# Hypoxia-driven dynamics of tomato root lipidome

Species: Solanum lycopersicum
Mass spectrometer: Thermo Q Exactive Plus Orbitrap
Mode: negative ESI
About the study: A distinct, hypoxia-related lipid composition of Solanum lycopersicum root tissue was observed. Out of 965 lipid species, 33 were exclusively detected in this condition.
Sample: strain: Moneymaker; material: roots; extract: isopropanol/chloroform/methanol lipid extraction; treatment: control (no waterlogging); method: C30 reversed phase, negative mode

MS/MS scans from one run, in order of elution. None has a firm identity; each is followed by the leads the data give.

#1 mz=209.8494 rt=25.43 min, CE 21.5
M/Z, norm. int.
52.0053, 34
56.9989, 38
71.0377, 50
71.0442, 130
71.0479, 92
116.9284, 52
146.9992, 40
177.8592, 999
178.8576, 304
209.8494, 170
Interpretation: Likely inorganic or metal-containing ion. A better scan would help confirm this. Confidence 0.78.

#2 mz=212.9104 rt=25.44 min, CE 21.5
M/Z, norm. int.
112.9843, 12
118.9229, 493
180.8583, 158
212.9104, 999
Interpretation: Likely inorganic or metal-containing ion. Confidence 0.80.

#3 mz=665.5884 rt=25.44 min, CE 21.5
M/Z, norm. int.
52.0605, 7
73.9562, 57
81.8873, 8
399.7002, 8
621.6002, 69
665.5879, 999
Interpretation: Likely inorganic or metal-containing ion. A better scan would help confirm this. Confidence 0.78.

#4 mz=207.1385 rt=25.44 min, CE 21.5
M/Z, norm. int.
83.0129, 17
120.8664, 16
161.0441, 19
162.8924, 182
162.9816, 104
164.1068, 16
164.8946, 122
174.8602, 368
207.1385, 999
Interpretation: Likely inorganic or metal-containing ion. Confidence 0.80. The spectrum may be mixed.

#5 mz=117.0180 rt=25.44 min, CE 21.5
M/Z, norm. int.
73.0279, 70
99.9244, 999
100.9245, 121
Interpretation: Likely inorganic or metal-containing ion. Confidence 0.80. The spectrum may be mixed.

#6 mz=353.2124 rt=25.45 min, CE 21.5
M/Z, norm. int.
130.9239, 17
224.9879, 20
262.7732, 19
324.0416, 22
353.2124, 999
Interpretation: Ion formula probably C23H29O3-. A better scan would help confirm this.

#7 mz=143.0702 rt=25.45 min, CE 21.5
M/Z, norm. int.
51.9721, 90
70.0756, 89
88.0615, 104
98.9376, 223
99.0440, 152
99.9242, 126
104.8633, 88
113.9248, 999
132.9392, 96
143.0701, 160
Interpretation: Likely inorganic or metal-containing ion. Confidence 0.80. The spectrum may be mixed.

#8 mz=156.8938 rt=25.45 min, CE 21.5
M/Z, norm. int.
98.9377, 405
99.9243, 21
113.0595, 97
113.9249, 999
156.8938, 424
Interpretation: Likely inorganic or metal-containing ion. Confidence 0.80. The spectrum may be mixed.
